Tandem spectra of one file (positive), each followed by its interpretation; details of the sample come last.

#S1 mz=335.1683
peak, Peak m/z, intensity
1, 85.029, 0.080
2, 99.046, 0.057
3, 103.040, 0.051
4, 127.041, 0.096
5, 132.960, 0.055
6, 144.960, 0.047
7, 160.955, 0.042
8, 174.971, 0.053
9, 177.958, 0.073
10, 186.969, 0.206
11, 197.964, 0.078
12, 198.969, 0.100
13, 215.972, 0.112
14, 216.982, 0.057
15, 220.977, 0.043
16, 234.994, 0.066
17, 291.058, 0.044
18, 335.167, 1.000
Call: Likely iron adduct ion: FeC18H31O2+. RT 76 s.

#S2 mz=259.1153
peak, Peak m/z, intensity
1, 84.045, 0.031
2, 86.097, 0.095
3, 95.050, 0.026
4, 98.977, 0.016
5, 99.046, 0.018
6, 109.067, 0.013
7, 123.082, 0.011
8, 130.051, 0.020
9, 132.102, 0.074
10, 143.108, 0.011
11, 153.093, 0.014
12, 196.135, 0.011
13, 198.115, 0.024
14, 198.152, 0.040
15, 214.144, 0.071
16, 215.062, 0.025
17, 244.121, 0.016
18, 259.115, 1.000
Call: By mass alone: 95.050 C6H7O+, 86.097 C5H12N+, 84.045 C4H6NO+. Possible markers: 86.097 (leucine or isoleucine immonium), 84.045 (glutamate or glutamine fragment). No confident formula. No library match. RT 74 s.

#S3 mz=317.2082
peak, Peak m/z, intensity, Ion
1, 84.081, 0.035, 
2, 85.029, 0.036, 
3, 87.045, 0.223, C4H7O2+
4, 88.048, 0.026, 
5, 99.044, 0.034, 
6, 102.092, 0.031, 
7, 115.039, 0.027, 
8, 139.039, 0.026, 
9, 157.086, 0.033, 
10, 159.065, 0.081, C7H11O4+
11, 175.097, 0.104, C8H15O4+
12, 176.090, 0.072, 
13, 196.133, 0.062, C11H18NO2+
14, 214.144, 1.000, C11H20NO3+
15, 215.147, 0.159, 
16, 216.123, 0.302, C10H18NO4+
17, 217.127, 0.083, 
18, 259.115, 0.166, 
Call: Tentative composition C15H29N2O5+. A better scan would help confirm this. RT 76 s.

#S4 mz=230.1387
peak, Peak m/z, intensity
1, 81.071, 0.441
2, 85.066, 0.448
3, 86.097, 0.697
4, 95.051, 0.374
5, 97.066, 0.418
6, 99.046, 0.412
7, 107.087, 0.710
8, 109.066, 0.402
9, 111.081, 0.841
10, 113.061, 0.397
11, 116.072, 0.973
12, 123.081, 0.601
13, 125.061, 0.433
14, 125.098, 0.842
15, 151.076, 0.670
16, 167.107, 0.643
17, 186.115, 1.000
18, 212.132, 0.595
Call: Ion formula C11H20NO4+; adduct and structure open. A better scan would help confirm this. RT 70 s.

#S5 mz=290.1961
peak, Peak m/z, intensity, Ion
1, 95.051, 0.047, 
2, 109.066, 0.037, 
3, 118.052, 0.054, 
4, 123.044, 0.427, C7H7O2+
5, 124.048, 0.025, 
6, 139.039, 0.870, C7H7O3+
7, 140.044, 0.061, 
8, 147.044, 0.134, C9H7O2+
9, 151.076, 0.100, C9H11O2+
10, 161.062, 0.048, 
11, 165.057, 0.158, 
12, 179.072, 0.036, 
13, 207.065, 0.084, 
14, 209.117, 0.060, C12H17O3+ (C2H11NO2 lost)
15, 259.090, 0.055, 
16, 259.115, 1.000, 
17, 260.119, 0.079, 
Call: Tentative composition C14H28NO5+. A better scan would help confirm this. RT 75 s.

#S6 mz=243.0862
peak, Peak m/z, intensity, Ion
1, 81.070, 0.149, C6H9+
2, 95.050, 0.285, C6H7O+
3, 102.092, 0.793, 
4, 109.066, 0.177, 
5, 123.046, 0.193, 
6, 123.117, 0.257, 
7, 137.060, 0.189, C8H9O2+
8, 140.047, 0.615, C7H8O3+•
9, 155.070, 1.000, C8H11O3+ (C3H4O3 lost)
10, 165.057, 0.211, 
11, 181.049, 0.643, C9H9O4+ (C2H6O2 lost)
12, 193.050, 0.310, C10H9O4+ (CH6O2 lost)
13, 193.139, 0.162, 
14, 195.065, 0.150, C10H11O4+ (CH4O2 lost)
15, 207.065, 0.240, C11H11O4+ (2 H2O lost)
16, 215.059, 0.162, 
17, 225.076, 0.218, C11H13O5+ (H2O lost)
18, 243.086, 0.199, C11H15O6+ (precursor)
Call: [M+H]+ of C11H14O6; best candidate, uncertain: 2,3-dihydroxy-1-(4-hydroxy-3,5-dimethoxyphenyl)propan-1-one, COc1cc(C(=O)C(O)CO)cc(OC)c1O. RT 79 s.
Chance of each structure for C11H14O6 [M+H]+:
- 2,3-dihydroxy-1-(4-hydroxy-3,5-dimethoxyphenyl)propan-1-one, COc1cc(C(=O)C(O)CO)cc(OC)c1O (0.59)
- methyl 2-hydroxy-2-(4-hydroxy-3,5-dimethoxyphenyl)acetate, COC(=O)C(O)c1cc(OC)c(O)c(OC)c1 (0.03)
- not listed (0.38)

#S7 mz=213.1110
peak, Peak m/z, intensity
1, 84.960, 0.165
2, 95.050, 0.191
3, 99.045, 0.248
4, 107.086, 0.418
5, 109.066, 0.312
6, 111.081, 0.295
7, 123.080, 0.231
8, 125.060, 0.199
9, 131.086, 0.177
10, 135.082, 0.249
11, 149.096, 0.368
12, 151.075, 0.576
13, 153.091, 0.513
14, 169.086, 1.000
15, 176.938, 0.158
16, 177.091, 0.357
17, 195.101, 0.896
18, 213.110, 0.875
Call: Mass differences fit H2O to 195.101, 2 H2O to 177.091, C2H4O2 to 153.091, CH2O2 + H2O to 149.096. By mass alone: 125.060 C7H9O2+, 111.081 C7H11O+, 107.086 C8H11+, 99.045 C5H7O2+, 95.050 C6H7O+. No confident formula. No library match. RT 79 s.

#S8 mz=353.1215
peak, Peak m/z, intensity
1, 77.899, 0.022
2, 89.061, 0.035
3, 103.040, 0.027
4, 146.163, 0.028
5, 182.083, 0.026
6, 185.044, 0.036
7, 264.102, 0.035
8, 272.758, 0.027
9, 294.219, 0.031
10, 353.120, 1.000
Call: Tentative composition C15H22NaO8+. A better scan would help confirm this. RT 65 s.

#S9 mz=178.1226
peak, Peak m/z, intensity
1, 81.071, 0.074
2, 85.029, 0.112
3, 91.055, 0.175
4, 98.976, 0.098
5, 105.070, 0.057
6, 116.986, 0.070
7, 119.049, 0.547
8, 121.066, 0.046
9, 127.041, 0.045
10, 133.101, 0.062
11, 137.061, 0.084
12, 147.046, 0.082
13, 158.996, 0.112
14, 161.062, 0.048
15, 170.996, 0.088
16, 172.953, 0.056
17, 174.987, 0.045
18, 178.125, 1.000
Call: Mass differences fit C3H9N to 119.049. By mass alone: 105.070 C8H9+, 91.055 C7H7+. Possible markers: 91.055 (benzyl or tropylium). No confident formula. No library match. RT 69 s.

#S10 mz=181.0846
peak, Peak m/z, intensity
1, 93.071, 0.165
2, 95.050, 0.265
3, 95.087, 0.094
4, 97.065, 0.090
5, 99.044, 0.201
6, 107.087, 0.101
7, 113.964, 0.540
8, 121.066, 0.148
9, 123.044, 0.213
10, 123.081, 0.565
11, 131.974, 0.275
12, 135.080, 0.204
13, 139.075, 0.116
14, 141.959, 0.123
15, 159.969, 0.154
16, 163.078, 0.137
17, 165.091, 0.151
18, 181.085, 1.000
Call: Mass differences fit C2H2O to 139.075, CH2O2 to 135.080. By mass alone: 123.044 C7H7O2+, 99.044 C5H7O2+, 97.065 C6H9O+, 95.050 C6H7O+. No confident formula. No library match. RT 73 s.

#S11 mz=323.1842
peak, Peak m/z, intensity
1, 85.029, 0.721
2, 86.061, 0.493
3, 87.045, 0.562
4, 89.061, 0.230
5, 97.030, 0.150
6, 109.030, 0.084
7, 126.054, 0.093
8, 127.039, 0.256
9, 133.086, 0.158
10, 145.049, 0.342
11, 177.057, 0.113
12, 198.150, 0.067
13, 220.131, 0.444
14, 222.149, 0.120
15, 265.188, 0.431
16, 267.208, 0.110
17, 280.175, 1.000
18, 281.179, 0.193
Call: Tentative composition C18H27O5+. This spectrum alone may not be enough to confirm it. RT 79 s.

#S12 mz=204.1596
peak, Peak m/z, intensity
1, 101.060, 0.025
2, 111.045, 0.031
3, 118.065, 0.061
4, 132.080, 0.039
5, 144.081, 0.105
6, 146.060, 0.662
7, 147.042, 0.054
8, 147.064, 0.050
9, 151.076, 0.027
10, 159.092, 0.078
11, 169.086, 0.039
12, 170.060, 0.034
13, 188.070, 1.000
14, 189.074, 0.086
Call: Tentative composition C10H22NO3+. A better scan would help confirm this. Much of the strong signal is not assigned to this ion. RT 69 s.

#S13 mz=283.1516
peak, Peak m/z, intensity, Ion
1, 87.045, 0.011, 
2, 89.060, 0.297, C4H9O2+
3, 95.050, 0.018, C6H7O+
4, 99.045, 0.023, 
5, 123.082, 0.009, 
6, 133.086, 0.234, 
7, 151.099, 0.023, 
8, 177.112, 0.033, C8H17O4+
9, 183.102, 0.010, 
10, 195.125, 0.024, 
11, 202.110, 0.020, 
12, 225.110, 0.038, C10H18NaO4+ (C3H6O lost)
13, 239.126, 0.027, C11H20NaO4+ (C2H4O lost)
14, 239.149, 0.422, 
15, 240.155, 0.010, 
16, 265.147, 0.028, 
17, 267.125, 0.010, 
18, 283.151, 1.000, C13H24NaO5+ (precursor)
Call: Tentative composition C13H24NaO5+. A better scan would help confirm this. RT 77 s.

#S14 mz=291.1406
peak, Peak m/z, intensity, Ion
1, 84.044, 0.022, 
2, 89.060, 0.025, 
3, 118.049, 0.035, 
4, 123.044, 0.290, C7H7O2+
5, 124.047, 0.026, 
6, 136.076, 0.045, 
7, 139.039, 0.505, C7H7O3+
8, 140.042, 0.039, 
9, 147.044, 0.114, 
10, 151.075, 0.032, 
11, 161.059, 0.025, 
12, 165.055, 0.091, 
13, 182.081, 0.031, 
14, 207.065, 0.043, 
15, 247.107, 0.027, 
16, 259.115, 1.000, C10H20NaO6+ (CH4O lost)
17, 260.118, 0.121, 
18, 291.141, 0.483, C11H24NaO7+ (precursor)
Call: Tentative composition C11H24NaO7+. This ion alone may not settle the call. RT 80 s.

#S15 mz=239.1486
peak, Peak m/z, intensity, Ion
1, 89.060, 1.000, C4H9O2+
2, 90.064, 0.057, 
3, 91.055, 0.051, C7H7+
4, 95.050, 0.060, C6H7O+
5, 99.045, 0.058, C5H7O2+
6, 105.035, 0.037, 
7, 109.065, 0.051, C7H9O+
8, 123.081, 0.041, C8H11O+
9, 133.086, 0.462, 
10, 134.089, 0.042, 
11, 151.099, 0.042, 
12, 163.077, 0.060, 
13, 177.113, 0.046, C8H17O4+ (C2H6O2 lost)
14, 179.070, 0.055, 
15, 195.126, 0.231, 
16, 221.083, 0.055, 
17, 223.098, 0.037, 
18, 239.153, 0.081, 
Call: [M+H]+ of C10H22O6; a weak lead is pentaethylene glycol, OCCOCCOCCOCCOCCO or something close to it. RT 72 s.
Chance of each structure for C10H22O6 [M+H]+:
- pentaethylene glycol, OCCOCCOCCOCCOCCO (0.43)
- not listed (0.57)

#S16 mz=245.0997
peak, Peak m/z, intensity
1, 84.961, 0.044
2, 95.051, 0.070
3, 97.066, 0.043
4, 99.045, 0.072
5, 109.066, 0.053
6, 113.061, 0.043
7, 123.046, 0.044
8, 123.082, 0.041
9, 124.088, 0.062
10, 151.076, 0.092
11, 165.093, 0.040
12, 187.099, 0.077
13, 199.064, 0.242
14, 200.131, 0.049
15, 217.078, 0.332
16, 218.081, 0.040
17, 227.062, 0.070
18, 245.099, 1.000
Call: Tentative composition C9H18NaO6+. This ion alone may not settle the call. RT 65 s.

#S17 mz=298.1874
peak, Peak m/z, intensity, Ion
1, 87.045, 1.000, C4H7O2+
2, 89.060, 0.339, C4H9O2+
3, 99.045, 0.061, C5H7O2+
4, 103.039, 0.310, C4H7O3+
5, 114.092, 0.692, 
6, 115.096, 0.056, 
7, 131.070, 0.230, C6H11O3+
8, 133.086, 0.284, 
9, 136.062, 0.188, 
10, 175.099, 0.103, 
11, 191.041, 0.057, 
12, 207.126, 0.187, C12H17NO2+•
13, 219.122, 0.182, C10H19O5+ (C2H9NO2 lost)
14, 235.121, 0.130, 
15, 242.059, 0.115, 
16, 253.128, 0.417, C10H21O7+ (C2H7N lost)
17, 259.119, 0.164, 
18, 281.141, 0.195, 
Call: Tentative composition C12H28NO7+. A better scan would help confirm this. RT 68 s.

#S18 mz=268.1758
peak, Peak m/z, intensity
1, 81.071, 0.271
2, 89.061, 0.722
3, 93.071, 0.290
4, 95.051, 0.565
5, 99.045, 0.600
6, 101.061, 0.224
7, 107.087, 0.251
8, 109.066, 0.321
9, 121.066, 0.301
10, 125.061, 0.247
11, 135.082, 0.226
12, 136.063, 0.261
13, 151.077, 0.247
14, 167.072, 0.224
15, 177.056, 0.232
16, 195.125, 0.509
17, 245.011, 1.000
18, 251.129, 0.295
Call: Tentative composition C11H26NO6+. A better scan would help confirm this. RT 75 s.

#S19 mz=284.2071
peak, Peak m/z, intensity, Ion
1, 86.098, 0.020, 
2, 87.045, 1.000, C4H7O2+
3, 89.060, 0.619, C4H9O2+
4, 90.064, 0.038, 
5, 97.066, 0.023, 
6, 109.066, 0.021, 
7, 131.070, 0.185, C6H11O3+
8, 133.086, 0.477, 
9, 134.090, 0.035, 
10, 151.098, 0.040, 
11, 177.115, 0.095, 
12, 219.122, 0.293, 
13, 237.134, 0.083, 
14, 239.126, 0.041, 
15, 239.149, 0.898, C10H23O6+ (C2H7N lost)
16, 240.156, 0.134, 
17, 267.124, 0.050, 
Call: Tentative composition C12H30NO6+. RT 75 s.
Chance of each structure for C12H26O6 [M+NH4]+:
- 3,6,9,12,15-Pentaoxaheptadecan-1-ol, CCOCCOCCOCCOCCOCCO (0.18)
- CCOC(COCCOCCOCCO)OCC (in silico) (0.03)
- not listed (0.79)

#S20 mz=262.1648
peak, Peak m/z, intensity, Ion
1, 87.045, 0.546, C4H7O2+
2, 95.051, 0.192, 
3, 99.045, 0.091, 
4, 109.066, 0.101, 
5, 109.102, 0.040, 
6, 123.081, 0.060, C8H11O+
7, 127.077, 0.105, 
8, 149.025, 0.098, 
9, 149.098, 0.033, 
10, 151.078, 0.132, 
11, 191.108, 0.036, 
12, 198.152, 0.222, 
13, 200.167, 0.043, 
14, 209.120, 0.150, 
15, 216.159, 1.000, C11H22NO3+ (CH2O2 lost)
16, 217.166, 0.124, 
17, 227.130, 0.059, 
18, 244.158, 0.083, 
Call: Tentative composition C12H24NO5+. RT 81 s.

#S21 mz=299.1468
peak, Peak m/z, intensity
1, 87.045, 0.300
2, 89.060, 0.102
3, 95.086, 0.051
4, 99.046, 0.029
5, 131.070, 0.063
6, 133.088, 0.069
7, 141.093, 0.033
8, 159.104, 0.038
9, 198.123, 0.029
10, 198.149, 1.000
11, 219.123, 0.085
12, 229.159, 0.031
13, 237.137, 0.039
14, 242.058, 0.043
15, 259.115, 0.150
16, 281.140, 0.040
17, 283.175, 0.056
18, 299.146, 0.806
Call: Ion formula C13H24NaO6+; adduct and structure open. A better scan would help confirm this. RT 72 s.

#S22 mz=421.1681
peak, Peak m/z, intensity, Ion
1, 123.044, 0.455, C7H7O2+
2, 139.039, 0.838, C7H7O3+
3, 147.044, 0.102, C9H7O2+
4, 151.041, 0.035, 
5, 165.055, 0.193, C9H9O3+
6, 179.072, 0.018, 
7, 207.068, 0.074, 
8, 291.086, 0.337, 
9, 421.167, 1.000, C16H30NaO11+ (precursor)
Call: [M+Na]+ of C16H30O11; a weak lead is CCCCOC1OC(CO)C(OC2OC(CO)C(O)C(O)C2O)C(O)C1O or something close to it. This ion alone may not settle the call. RT 80 s.

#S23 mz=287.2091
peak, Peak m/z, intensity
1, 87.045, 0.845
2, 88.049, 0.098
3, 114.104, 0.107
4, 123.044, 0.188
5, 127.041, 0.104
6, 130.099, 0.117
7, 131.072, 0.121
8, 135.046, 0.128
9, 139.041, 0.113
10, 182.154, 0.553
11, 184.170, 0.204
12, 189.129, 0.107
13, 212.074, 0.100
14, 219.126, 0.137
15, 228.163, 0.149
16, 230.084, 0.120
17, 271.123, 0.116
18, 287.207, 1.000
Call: By mass alone: 87.045 C4H7O2+. No confident formula. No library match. RT 70 s.

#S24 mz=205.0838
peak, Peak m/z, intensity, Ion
1, 93.071, 0.126, 
2, 95.051, 0.083, 
3, 95.087, 0.117, 
4, 105.071, 0.086, 
5, 107.087, 0.096, 
6, 109.066, 0.102, 
7, 123.081, 0.138, C8H11O+ (C2H3NaO2 lost)
8, 143.128, 0.086, 
9, 146.060, 0.157, 
10, 147.042, 0.922, C7H8NaO2+ (C3H6O lost)
11, 147.082, 0.104, 
12, 149.026, 0.110, 
13, 149.096, 0.366, 
14, 151.077, 0.108, 
15, 165.130, 0.085, 
16, 178.050, 0.215, 
17, 188.071, 0.268, 
18, 205.084, 1.000, C10H14NaO3+ (precursor)
Call: C10H14NaO3+; most likely C10H14O3 as [M+Na]+. No structure assigned. A better scan would help confirm this. RT 81 s.

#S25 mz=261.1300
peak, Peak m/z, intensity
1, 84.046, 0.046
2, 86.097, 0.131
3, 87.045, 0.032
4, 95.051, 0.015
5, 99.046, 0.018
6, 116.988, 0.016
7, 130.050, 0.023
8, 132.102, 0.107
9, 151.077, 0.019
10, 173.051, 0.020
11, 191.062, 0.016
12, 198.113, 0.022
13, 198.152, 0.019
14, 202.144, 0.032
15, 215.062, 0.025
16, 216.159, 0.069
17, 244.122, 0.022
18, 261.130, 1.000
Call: No confident formula. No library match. RT 69 s.

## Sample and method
Listed for the study as a whole: Homo sapiens, environmental samples
MS platform: Orbitrap (Q-Exactive)
Study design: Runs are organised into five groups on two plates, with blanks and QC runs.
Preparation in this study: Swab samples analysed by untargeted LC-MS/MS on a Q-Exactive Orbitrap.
Sample: material: swab
